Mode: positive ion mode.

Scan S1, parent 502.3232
strong (>30%): 502.3236 [precursor] 443.2521 [C21H41NaO6P+ (C3H9N lost)]
medium (5-30%): 459.2496 361.2667 485.3322
weak (<5%): 89.0590 104.1067 [C5H14NO+] 359.1961
Interpretation: Likely the lipid LPC O-16:1 (C24H50NO6P, [M+Na]+). Estimated probability 0.81. RT = 124 s

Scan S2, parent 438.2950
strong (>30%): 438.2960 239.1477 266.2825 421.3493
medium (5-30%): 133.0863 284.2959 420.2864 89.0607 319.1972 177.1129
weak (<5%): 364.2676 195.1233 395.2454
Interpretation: Tentative composition C21H45NO6P+. RT = 126 s

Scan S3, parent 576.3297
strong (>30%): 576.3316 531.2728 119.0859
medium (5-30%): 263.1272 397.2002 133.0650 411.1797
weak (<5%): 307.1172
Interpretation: Neutral losses: C2H7N to 531.2728. Fragments with one fitting formula: 119.0859 C9H11+. Ranked ion formulas (unconfirmed): C28H51NO9P+ (100% of fragment height); C35H46NO6+ (100% of fragment height). RT = 131 s

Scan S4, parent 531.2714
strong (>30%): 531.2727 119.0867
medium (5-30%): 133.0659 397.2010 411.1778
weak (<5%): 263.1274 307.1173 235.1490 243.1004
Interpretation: Tentative composition C33H39O6+. Another ion of the same compound would help confirm this. RT = 134 s

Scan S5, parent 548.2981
strong (>30%): 531.2724 [C33H39O6+ (NH3 lost)] 119.0866 [C9H11+]
medium (5-30%): 548.2989 [precursor] 263.1282 [C15H19O4+] 397.2014 [C24H29O5+] 133.0656 [C9H9O+] 411.1805 [C24H27O6+] 307.1183 [C16H19O6+]
weak (<5%): 235.1485 [C18H19+]
Interpretation: Ion C33H42NO6+, likely [M+NH4]+ of C33H38O6; structure open. Estimated probability 0.90. RT = 134 s

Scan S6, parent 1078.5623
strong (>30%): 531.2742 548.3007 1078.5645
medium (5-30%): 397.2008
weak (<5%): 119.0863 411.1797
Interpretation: Tentative composition C66H80NO12+. Another ion of the same compound would help confirm this. Much of the strong signal is not assigned to this ion. RT = 135 s

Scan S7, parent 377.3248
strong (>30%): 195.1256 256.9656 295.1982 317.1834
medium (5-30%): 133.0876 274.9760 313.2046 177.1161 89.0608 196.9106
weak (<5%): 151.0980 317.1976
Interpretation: Ion formula C21H45O5+; adduct and structure open. Another ion of the same compound would help confirm this. RT = 139 s

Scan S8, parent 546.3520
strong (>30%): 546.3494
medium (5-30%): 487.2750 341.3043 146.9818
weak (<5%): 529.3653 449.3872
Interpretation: Tentative composition C26H54NNaO7P+. Another ion of the same compound would help confirm this. RT = 140 s

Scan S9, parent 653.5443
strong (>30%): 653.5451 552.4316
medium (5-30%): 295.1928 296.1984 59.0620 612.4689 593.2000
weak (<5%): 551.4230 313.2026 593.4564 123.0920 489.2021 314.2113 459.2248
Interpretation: Tentative composition C38H73N2O6+. Another ion of the same compound would help confirm this. RT = 140 s

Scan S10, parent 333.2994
strong (>30%): 151.0957 [C6H15O4+] 150.0671
medium (5-30%): 133.0836 71.0861 [C5H11+] 271.1600
Interpretation: Tentatively 2-[2-(2-tridecoxyethoxy)ethoxy]ethanol, CCCCCCCCCCCCCOCCOCCOCCO or a related isomer (C19H40O4, [M+H]+). Class: Organooxygen compounds. Estimated probability 0.66. RT = 141 s.
Ranked candidates for C19H40O4 [M+H]+: 2-[2-(2-tridecoxyethoxy)ethoxy]ethanol, CCCCCCCCCCCCCOCCOCCOCCO: 66%; none of these: 34%

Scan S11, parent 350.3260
strong (>30%): 151.0968 [C6H15O4+]
medium (5-30%): 333.2999 [C19H41O4+ (NH3 lost)] 89.0607 350.3263 [precursor] 133.0855
Interpretation: Tentatively 2-[2-(2-tridecoxyethoxy)ethoxy]ethanol, CCCCCCCCCCCCCOCCOCCOCCO or a related isomer (C19H40O4, [M+NH4]+). Class: Organooxygen compounds. Estimated probability 0.51. RT = 141 s.
Ranked candidates for C19H40O4 [M+NH4]+: 2-[2-(2-tridecoxyethoxy)ethoxy]ethanol, CCCCCCCCCCCCCOCCOCCOCCO: 51%; none of these: 49%

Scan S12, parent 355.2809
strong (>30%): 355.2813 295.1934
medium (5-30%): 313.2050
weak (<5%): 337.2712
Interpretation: Ion formula C19H40NaO4+; adduct and structure open. Another ion of the same compound would help confirm this. RT = 142 s

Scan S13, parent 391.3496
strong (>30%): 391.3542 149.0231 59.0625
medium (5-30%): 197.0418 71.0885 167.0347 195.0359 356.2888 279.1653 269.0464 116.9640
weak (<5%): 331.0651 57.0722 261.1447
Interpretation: Tentative composition C21H47N2O4+. Another ion of the same compound would help confirm this. RT = 142 s

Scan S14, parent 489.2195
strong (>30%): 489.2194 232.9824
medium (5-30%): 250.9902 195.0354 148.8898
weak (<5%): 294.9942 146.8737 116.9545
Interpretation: Ranked ion formulas (unconfirmed): C21H39NaO9P+ (58% of fragment height). RT = 142 s

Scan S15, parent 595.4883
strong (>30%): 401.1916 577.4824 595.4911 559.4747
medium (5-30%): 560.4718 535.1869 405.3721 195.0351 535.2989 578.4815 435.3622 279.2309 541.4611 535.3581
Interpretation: Ion C36H67O6+, likely [M+H]+ of C36H66O6; structure open. RT = 145 s

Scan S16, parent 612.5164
strong (>30%): 577.4797 [C36H65O5+ (H2O + NH3 lost)] 595.4910 [C36H67O6+ (NH3 lost)] 559.4692 [C36H63O4+ (2 H2O + NH3 lost)]
medium (5-30%): 612.5129 [precursor] 435.3444 279.2318 [C18H31O2+] 391.3548 [C26H47O2+] 405.3717 [C27H49O2+] 297.2453
weak (<5%): 541.4589 [C36H61O3+ (H9NO3 lost)] 315.2534 [C18H35O4+] 403.3571 185.1171 375.3618
Interpretation: Ion C36H70NO6+, likely [M+NH4]+ of C36H66O6; structure open. Estimated probability 0.86. RT = 146 s

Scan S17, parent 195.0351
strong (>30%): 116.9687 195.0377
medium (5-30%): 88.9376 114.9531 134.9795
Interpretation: Likely inorganic or metal-containing ion. Estimated probability 0.80. RT = 146 s

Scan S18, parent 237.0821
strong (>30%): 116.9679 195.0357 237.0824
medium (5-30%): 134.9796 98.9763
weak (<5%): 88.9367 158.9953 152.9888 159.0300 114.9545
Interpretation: Probably not a sample metabolite as such: calcium adduct ion, CaC8H21O3S+. Estimated probability 0.93. RT = 147 s

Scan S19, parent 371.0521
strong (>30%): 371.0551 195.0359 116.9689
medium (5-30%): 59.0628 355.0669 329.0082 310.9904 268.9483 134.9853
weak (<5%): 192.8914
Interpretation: Likely metal adduct ion. Estimated probability 0.78. RT = 147 s

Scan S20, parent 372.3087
strong (>30%): 263.2376 [C18H31O+] 337.2735 245.2265 [C18H29+] 355.2809 [C19H40NaO4+ (NH3 lost)]
medium (5-30%): 372.3108 [precursor] 95.0873 355.1018 147.1198 123.1170 [C9H15+] 81.0716 189.1600 175.1469 165.1645 [C12H21+] 109.1026
Interpretation: Tentative composition C19H43NNaO4+. Another ion of the same compound would help confirm this. Estimated probability 0.71. RT = 147 s

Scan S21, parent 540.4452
strong (>30%): 540.4463 [precursor] 327.2015 [C14H31O8+]
medium (5-30%): 133.0857 523.4195 [C28H59O8+ (NH3 lost)] 89.0604 177.1116
weak (<5%): 283.1758 [C12H27O7+] 221.1379
Interpretation: Ion C28H62NO8+, likely [M+NH4]+ of C28H58O8; structure open. Estimated probability 0.87. RT = 150 s.
Ranked candidates for C28H58O8 [M+NH4]+: CCCCCCCCCCCCCCOCCOCCOCCOCCOCCOCCOCCO: 26%; CCCCCCCCCCCCC(C)OCCOCCOCCOCCOCCOCCOCCO (in silico): 6%; none of these: 68%

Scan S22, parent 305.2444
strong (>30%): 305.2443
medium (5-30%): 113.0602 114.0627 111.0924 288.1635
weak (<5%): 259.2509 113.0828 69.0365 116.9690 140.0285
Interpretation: Tentative composition C18H34NaO2+. Another ion of the same compound would help confirm this. RT = 151 s

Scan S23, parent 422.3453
strong (>30%): 321.2087 387.3088 [C22H43O5+ (H2O + NH3 lost)] 313.2734 [C19H37O3+]
medium (5-30%): 339.2212 405.3208 [C22H45O6+ (NH3 lost)] 381.2350 422.3442 [precursor] 239.2356
Interpretation: Ion formula C22H48NO6+; adduct and structure open. Class: Glycerolipids. Estimated probability 1.00. RT = 152 s

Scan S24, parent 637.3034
strong (>30%): 637.3023 [precursor] 581.2413 [C29H43O8P2+ (C4H8 lost)]
medium (5-30%): 525.1791 [C25H35O8P2+] 393.0853 [C15H23O8P2+] 337.0235 [C11H15O8P2+]
weak (<5%): 469.1162 [C21H27O8P2+]
Interpretation: Tentative composition C33H51O8P2+. Another ion of the same compound would help confirm this. Estimated probability 0.76. RT = 160 s

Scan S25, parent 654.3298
strong (>30%): 637.3014 [C33H51O8P2+ (NH3 lost)] 581.2396 [C29H43O8P2+ (C4H11N lost)]
medium (5-30%): 525.1785 [C25H35O8P2+] 654.3281 [precursor] 393.0864 [C15H23O8P2+]
weak (<5%): 337.0239 [C11H15O8P2+] 469.1168
Interpretation: Tentatively CC(C)(C)c1ccc(OP2(=O)OCC3(CO2)COP(=O)(Oc2ccc(C(C)(C)C)cc2C(C)(C)C)OC3)c(C(C)(C)C)c1 (C33H50O8P2, [M+NH4]+). Estimated probability 0.63. RT = 160 s.
Ranked candidates for C33H50O8P2 [M+NH4]+: CC(C)(C)c1ccc(OP2(=O)OCC3(CO2)COP(=O)(Oc2ccc(C(C)(C)C)cc2C(C)(C)C)OC3)c(C(C)(C)C)c1: 63%; none of these: 37%

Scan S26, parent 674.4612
strong (>30%): 674.4599 [precursor] 545.3088 [C31H45O8+] 323.1841 [C18H27O5+] 527.2991 601.3715 [C35H53O8+ (C4H11N lost)] 489.2468 [C27H37O8+] 267.1230 [C14H19O5+]
medium (5-30%): 471.2376 415.1749 433.1867 [C23H29O8+] 657.4332 [C39H61O8+ (NH3 lost)] 583.3619 639.4216 [C39H59O7+ (H2O + NH3 lost)]
weak (<5%): 379.2471 [C22H35O5+]
Interpretation: [M+NH4]+ of C39H60O8, probably CC(C)(C)c1cc(CCC(=O)OCC(CO)(CO)COC(=O)CCc2cc(C(C)(C)C)c(O)c(C(C)(C)C)c2)cc(C(C)(C)C)c1O. Class: Benzene and substituted derivatives. Estimated probability 0.71. RT = 161 s.
Ranked candidates for C39H60O8 [M+NH4]+: CC(C)(C)c1cc(CCC(=O)OCC(CO)(CO)COC(=O)CCc2cc(C(C)(C)C)c(O)c(C(C)(C)C)c2)cc(C(C)(C)C)c1O: 71%; none of these: 29%

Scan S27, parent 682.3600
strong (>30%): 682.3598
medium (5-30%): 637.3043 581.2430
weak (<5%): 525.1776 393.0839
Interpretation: Neutral losses: C2H7N to 637.3043. Ranked ion formulas (unconfirmed): C35H56NO10S+ (94% of fragment height). RT = 162 s

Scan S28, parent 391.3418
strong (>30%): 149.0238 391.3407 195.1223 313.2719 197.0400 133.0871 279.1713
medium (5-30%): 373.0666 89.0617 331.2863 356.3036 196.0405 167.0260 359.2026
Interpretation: Ion formula C22H47O5+; adduct and structure open. A better scan would help confirm this. RT = 164 s

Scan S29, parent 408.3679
strong (>30%): 195.1230 [C8H19O5+] 391.3413 [C22H47O5+ (NH3 lost)] 408.3682 [precursor]
medium (5-30%): 133.0866 89.0611 177.1127
weak (<5%): 151.0979
Interpretation: Tentatively 2-[2-[2-(2-tetradecoxyethoxy)ethoxy]ethoxy]ethanol, CCCCCCCCCCCCCCOCCOCCOCCOCCO or a related isomer (C22H46O5, [M+NH4]+). Class: Organooxygen compounds. Estimated probability 0.51. RT = 165 s.
Ranked candidates for C22H46O5 [M+NH4]+: 2-[2-[2-(2-tetradecoxyethoxy)ethoxy]ethoxy]ethanol, CCCCCCCCCCCCCCOCCOCCOCCOCCO: 51%; none of these: 49%

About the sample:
Organism: Homo sapiens
Method: positive mode QTOF
Material: fasted plasma
Clinical group: bipolar disorder (type I)
Project: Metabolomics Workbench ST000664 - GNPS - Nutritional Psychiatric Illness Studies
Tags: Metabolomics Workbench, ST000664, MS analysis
